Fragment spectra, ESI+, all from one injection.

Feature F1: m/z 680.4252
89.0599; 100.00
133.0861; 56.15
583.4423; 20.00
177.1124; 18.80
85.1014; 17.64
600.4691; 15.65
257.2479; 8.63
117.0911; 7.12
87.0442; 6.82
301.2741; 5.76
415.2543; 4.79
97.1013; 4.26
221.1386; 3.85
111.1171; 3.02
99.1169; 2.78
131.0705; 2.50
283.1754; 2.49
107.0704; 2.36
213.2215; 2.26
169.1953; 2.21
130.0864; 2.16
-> [M+NH4]+ of C30H62O13S; a weak lead is CCCCCCCCCCCCOCCOCCOCCOCCOCCOCCOCCOCCOCCOS(=O)(=O)O or something close to it. Likely class: Organic sulfuric acids and derivatives. RT = 627 s.
Peak formulas, by exact mass: 85.1014: C6H13+; 87.0442: C4H7O2+; 89.0599: C4H9O2+; 97.1013: C7H13+; 117.0911: C6H13O2+; 177.1124: C8H17O4+; 257.2479: C16H33O2+; 301.2741: C18H37O3+; 415.2543: C18H39O10+; 583.4423: C30H63O10+ (H3NO3S lost)
Ranked candidates for C30H62O13S [M+NH4]+: CCCCCCCCCCCCOCCOCCOCCOCCOCCOCCOCCOCCOCCOS(=O)(=O)O: 54%; something else: 46%

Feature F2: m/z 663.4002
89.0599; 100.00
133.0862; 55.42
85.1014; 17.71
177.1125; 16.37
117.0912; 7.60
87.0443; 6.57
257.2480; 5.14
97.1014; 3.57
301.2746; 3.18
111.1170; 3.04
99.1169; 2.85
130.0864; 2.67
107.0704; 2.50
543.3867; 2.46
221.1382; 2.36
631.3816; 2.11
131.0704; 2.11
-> Ion formula probably C30H63O13S+. RT = 632 s.
Peak formulas, by exact mass: 85.1014: C6H13+; 87.0443: C4H7O2+; 89.0599: C4H9O2+; 117.0912: C6H13O2+; 177.1125: C8H17O4+; 257.2480: C16H33O2+

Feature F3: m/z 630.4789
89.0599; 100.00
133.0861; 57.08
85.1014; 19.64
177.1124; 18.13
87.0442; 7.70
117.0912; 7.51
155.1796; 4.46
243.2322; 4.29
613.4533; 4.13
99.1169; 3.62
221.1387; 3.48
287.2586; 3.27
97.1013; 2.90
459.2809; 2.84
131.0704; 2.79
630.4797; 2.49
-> [M+NH4]+ of C31H64O11; a weak lead is CCCCCCCCCCCOCCOCCOCCOCCOCCOCCOCCOCCOCCOCCO or something close to it. Likely class: Organooxygen compounds. RT = 634 s.
Peak formulas, by exact mass: 85.1014: C6H13+; 87.0442: C4H7O2+; 89.0599: C4H9O2+; 117.0912: C6H13O2+; 155.1796: C11H23+; 177.1124: C8H17O4+; 243.2322: C15H31O2+; 613.4533: C31H65O11+ (NH3 lost); 630.4797: precursor
Ranked candidates for C31H64O11 [M+NH4]+: CCCCCCCCCCCOCCOCCOCCOCCOCCOCCOCCOCCOCCOCCO: 58%; something else: 42%

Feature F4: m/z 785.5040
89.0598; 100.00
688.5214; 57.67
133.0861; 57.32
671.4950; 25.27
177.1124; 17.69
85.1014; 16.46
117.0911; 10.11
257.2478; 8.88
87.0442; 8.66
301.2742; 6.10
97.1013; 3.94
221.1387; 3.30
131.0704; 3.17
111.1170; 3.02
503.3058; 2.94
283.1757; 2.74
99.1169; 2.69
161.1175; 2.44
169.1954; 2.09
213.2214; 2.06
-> Ion formula probably C34H77N2O15S+. This ion alone may not settle the call. RT = 634 s.
Peak formulas, by exact mass: 85.1014: C6H13+; 87.0442: C4H7O2+; 89.0598: C4H9O2+; 117.0911: C6H13O2+; 177.1124: C8H17O4+; 257.2478: C16H33O2+; 301.2742: C18H37O3+

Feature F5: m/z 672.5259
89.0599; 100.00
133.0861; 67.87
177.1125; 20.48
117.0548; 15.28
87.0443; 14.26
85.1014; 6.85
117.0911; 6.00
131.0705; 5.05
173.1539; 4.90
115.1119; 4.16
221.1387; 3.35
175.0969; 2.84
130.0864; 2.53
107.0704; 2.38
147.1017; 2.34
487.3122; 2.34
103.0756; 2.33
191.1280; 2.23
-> C34H74NO11+; most likely C34H70O11 as [M+NH4]+. No structure assigned. Likely class: Organooxygen compounds. RT = 662 s.
Peak formulas, by exact mass: 85.1014: C6H13+; 87.0443: C4H7O2+; 89.0599: C4H9O2+; 115.1119: C7H15O+; 117.0548: C5H9O3+; 117.0911: C6H13O2+; 131.0705: C6H11O3+; 173.1539: C10H21O2+; 177.1125: C8H17O4+
Ranked candidates for C34H70O11 [M+NH4]+: CCCCCCCCCCCCCCOCCOCCOCCOCCOCCOCCOCCOCCOCCOCCO: 28%; CCCCCCCCCCCCC(C)OCCOCCOCCOCCOCCOCCOCCOCCOCCOCCO (in silico): 5%; something else: 67%

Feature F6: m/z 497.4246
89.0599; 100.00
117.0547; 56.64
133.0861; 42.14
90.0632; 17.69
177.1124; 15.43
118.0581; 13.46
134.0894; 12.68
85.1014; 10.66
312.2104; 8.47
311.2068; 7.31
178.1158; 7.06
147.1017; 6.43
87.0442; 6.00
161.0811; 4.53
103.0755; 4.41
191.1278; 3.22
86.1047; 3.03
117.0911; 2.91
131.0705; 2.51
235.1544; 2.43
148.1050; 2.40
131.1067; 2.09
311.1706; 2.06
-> C26H58NO7+; most likely C26H54O7 as [M+NH4]+. No structure assigned. Likely class: Organooxygen compounds. What was isolated is the M+1 isotope of that ion. RT = 668 s

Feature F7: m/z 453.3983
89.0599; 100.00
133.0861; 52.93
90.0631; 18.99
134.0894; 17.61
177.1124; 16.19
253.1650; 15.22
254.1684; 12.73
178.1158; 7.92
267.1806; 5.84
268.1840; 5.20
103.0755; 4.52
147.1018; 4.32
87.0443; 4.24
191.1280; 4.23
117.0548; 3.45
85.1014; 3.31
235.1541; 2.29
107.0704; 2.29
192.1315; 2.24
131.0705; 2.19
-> C24H54NO6+; most likely C24H50O6 as [M+NH4]+. No structure assigned. What was isolated is the M+1 isotope of that ion. RT = 671 s

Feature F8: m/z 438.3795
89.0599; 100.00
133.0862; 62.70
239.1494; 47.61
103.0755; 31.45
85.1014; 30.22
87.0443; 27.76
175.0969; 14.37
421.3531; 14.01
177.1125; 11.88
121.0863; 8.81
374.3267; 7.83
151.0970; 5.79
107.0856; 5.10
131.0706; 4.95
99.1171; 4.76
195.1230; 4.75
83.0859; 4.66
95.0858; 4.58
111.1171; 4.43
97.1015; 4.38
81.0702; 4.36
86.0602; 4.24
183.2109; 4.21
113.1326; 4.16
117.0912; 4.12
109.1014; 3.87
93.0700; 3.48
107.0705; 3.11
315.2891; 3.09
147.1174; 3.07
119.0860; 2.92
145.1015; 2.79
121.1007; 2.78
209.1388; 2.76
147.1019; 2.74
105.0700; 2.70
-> C23H52NO6+; most likely C23H48O6 as [M+NH4]+. No structure assigned. Likely class: Organooxygen compounds. RT = 680 s.
Peak formulas, by exact mass: 81.0702: C6H9+; 83.0859: C6H11+; 85.1014: C6H13+; 87.0443: C4H7O2+; 95.0858: C7H11+; 97.1015: C7H13+; 99.1171: C7H15+; 103.0755: C5H11O2+; 107.0856: C8H11+; 111.1171: C8H15+; 113.1326: C8H17+; 117.0912: C6H13O2+; 121.0863: C5H13O3+; 131.0706: C6H11O3+; 151.0970: C6H15O4+; 175.0969: C8H15O4+; 183.2109: C13H27+; 195.1230: C8H19O5+; 239.1494: C10H23O6+; 374.3267: C21H44NO4+ (C2H8O2 lost); 421.3531: C23H49O6+ (NH3 lost)
Ranked candidates for C23H48O6 [M+NH4]+: 2-[2-[2-[2-(2-tridecoxyethoxy)ethoxy]ethoxy]ethoxy]ethanol, CCCCCCCCCCCCCOCCOCCOCCOCCOCCO: 38%; something else: 62%

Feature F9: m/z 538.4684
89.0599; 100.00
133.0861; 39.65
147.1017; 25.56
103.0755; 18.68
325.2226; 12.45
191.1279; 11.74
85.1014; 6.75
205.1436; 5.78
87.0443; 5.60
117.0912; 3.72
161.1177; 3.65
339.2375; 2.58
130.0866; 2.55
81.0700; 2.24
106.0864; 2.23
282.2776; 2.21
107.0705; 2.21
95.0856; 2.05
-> [M+NH4]+ of C29H60O7; a weak lead is CCCCCCCCCCCCCCOCC(C)OCC(C)OCC(C)OCCOCCOCCO or something close to it. Likely class: Organooxygen compounds. RT = 711 s.
Peak formulas, by exact mass: 85.1014: C6H13+; 87.0443: C4H7O2+; 103.0755: C5H11O2+; 147.1017: C7H15O3+; 191.1279: C9H19O4+; 205.1436: C10H21O4+; 325.2226: C15H33O7+
Ranked candidates for C29H60O7 [M+NH4]+: CCCCCCCCCCCCCCOCC(C)OCC(C)OCC(C)OCCOCCOCCO: 26%; CCCCCCCCCCCCCOCC(C)OCC(C)OCC(C)OCC(C)OCCOCCO: 3%; something else: 71%

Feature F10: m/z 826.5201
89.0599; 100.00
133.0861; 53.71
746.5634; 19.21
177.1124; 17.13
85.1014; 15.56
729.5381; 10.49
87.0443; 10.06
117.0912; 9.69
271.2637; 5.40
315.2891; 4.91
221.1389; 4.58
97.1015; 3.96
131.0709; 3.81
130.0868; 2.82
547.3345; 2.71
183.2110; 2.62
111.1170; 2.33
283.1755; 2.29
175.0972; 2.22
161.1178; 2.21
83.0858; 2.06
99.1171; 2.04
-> [M+NH4]+ of C37H76O16S; a weak lead is CCCCCCCCCCCCCOCCOCCOCCOCCOCCOCCOCCOCCOCCOCCOCCOCCOS(=O)(=O)O or something close to it. RT = 722 s.
Peak formulas, by exact mass: 85.1014: C6H13+; 87.0443: C4H7O2+; 89.0599: C4H9O2+; 117.0912: C6H13O2+; 177.1124: C8H17O4+; 221.1389: C10H21O5+; 271.2637: C17H35O2+; 315.2891: C19H39O3+; 729.5381: C37H77O13+ (H3NO3S lost)
Ranked candidates for C37H76O16S [M+NH4]+: CCCCCCCCCCCCCOCCOCCOCCOCCOCCOCCOCCOCCOCCOCCOCCOCCOS(=O)(=O)O: 53%; something else: 47%

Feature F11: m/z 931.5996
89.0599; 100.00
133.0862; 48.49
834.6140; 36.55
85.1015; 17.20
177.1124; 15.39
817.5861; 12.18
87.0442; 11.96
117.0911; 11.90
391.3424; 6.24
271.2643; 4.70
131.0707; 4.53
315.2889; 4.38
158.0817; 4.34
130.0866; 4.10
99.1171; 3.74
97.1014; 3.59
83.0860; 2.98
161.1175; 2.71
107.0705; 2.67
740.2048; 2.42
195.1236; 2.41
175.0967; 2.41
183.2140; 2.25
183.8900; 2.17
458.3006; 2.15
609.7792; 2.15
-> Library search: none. No confident formula. Low-mass fragments fit 117.0911 C6H13O2+, 89.0599 C4H9O2+, 87.0442 C4H7O2+, 85.1015 C6H13+. RT = 724 s

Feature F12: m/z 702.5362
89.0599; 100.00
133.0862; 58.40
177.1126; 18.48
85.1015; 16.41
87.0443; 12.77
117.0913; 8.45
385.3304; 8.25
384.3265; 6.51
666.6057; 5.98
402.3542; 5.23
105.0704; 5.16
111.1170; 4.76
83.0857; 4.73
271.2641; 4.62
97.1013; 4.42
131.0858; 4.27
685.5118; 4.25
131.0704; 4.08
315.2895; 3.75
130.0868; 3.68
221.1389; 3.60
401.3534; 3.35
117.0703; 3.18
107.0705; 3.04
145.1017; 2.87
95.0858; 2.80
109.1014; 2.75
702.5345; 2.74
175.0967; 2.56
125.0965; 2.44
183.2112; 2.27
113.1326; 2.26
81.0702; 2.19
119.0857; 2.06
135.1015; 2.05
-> [M+NH4]+ of C35H72O12; a weak lead is CCCCCCCCCCCCCOCCOCCOCCOCCOCCOCCOCCOCCOCCOCCOCCO or something close to it. RT = 730 s.
Peak formulas, by exact mass: 83.0857: C6H11+; 85.1015: C6H13+; 87.0443: C4H7O2+; 89.0599: C4H9O2+; 97.1013: C7H13+; 105.0704: C8H9+; 111.1170: C8H15+; 117.0913: C6H13O2+; 131.0704: C6H11O3+; 131.0858: C10H11+; 177.1126: C8H17O4+; 271.2641: C17H35O2+; 384.3265: C26H42NO+; 685.5118: C35H73O12+ (NH3 lost); 702.5345: precursor
Ranked candidates for C35H72O12 [M+NH4]+: CCCCCCCCCCCCCOCCOCCOCCOCCOCCOCCOCCOCCOCCOCCOCCO: 28%; CC(C)CCCCCCCCCCOCCOCCOCCOCCOCCOCCOCCOCCOCCOCCOCCO: 4%; something else: 68%

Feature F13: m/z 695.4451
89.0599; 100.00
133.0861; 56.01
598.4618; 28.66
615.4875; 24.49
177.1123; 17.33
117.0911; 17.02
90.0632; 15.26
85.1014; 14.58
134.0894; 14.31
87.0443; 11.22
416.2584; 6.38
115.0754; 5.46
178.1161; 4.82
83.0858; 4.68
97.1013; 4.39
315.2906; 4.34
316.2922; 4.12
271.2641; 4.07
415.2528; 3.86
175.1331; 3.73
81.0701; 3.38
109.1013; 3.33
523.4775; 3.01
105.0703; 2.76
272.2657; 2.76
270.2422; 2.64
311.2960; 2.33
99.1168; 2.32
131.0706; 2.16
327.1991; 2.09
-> C31H68NO13S+; most likely C31H64O13S as [M+NH4]+. No structure assigned. What was isolated is the M+1 isotope of that ion. RT = 732 s

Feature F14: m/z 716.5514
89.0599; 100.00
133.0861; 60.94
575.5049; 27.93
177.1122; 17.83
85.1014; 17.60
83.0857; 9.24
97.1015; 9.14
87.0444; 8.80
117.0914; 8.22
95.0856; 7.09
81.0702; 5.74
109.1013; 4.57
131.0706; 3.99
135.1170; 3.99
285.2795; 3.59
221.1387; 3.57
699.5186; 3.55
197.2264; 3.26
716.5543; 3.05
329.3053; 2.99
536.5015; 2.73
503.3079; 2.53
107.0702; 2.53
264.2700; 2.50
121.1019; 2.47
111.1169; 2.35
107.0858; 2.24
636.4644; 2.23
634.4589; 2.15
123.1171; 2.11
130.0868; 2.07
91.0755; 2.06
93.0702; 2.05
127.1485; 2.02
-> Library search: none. No confident formula. Low-mass fragments fit 117.0914 C6H13O2+, 97.1015 C7H13+, 95.0856 C7H11+, 89.0599 C4H9O2+, 87.0444 C4H7O2+, 85.1014 C6H13+, 83.0857 C6H11+, 81.0702 C6H9+. RT = 782 s

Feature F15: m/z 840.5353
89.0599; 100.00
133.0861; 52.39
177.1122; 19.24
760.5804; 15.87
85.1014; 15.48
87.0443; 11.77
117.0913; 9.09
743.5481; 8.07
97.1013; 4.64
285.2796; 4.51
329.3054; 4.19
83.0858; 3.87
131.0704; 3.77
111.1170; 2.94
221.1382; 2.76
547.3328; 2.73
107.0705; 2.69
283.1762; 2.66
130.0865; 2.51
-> [M+NH4]+ of C38H78O16S; a weak lead is CCCCCCCCCCCCCCOCCOCCOCCOCCOCCOCCOCCOCCOCCOCCOCCOCCOS(=O)(=O)O or something close to it. RT = 783 s.
Peak formulas, by exact mass: 85.1014: C6H13+; 87.0443: C4H7O2+; 89.0599: C4H9O2+; 97.1013: C7H13+; 117.0913: C6H13O2+; 177.1122: C8H17O4+; 285.2796: C18H37O2+; 329.3054: C20H41O3+
Ranked candidates for C38H78O16S [M+NH4]+: CCCCCCCCCCCCCCOCCOCCOCCOCCOCCOCCOCCOCCOCCOCCOCCOCCOS(=O)(=O)O: 64%; something else: 36%

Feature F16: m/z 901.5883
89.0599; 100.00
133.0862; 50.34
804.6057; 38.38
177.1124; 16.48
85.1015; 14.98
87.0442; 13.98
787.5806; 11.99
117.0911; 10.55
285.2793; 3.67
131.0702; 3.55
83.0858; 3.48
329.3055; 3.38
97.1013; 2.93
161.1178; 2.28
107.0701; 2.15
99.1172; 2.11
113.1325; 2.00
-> Ion formula probably C56H77N4O6+. This scan alone may not settle the call. RT = 784 s.
Peak formulas, by exact mass: 85.1015: C6H13+; 87.0442: C4H7O2+; 117.0911: C6H13O2+; 787.5806: C53H75N2O3+

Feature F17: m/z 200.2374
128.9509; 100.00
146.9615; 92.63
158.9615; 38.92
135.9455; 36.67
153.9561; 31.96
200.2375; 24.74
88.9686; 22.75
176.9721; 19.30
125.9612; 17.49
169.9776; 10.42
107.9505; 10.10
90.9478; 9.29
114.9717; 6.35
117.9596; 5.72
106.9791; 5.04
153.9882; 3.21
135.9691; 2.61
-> Ion formula probably C13H30N+. The call may need more than this one scan. Some main peaks are unassigned, so the spectrum may be mixed. RT = 802 s

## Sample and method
Source given for the study: environmental samples
MS platform: Q Exactive
Material: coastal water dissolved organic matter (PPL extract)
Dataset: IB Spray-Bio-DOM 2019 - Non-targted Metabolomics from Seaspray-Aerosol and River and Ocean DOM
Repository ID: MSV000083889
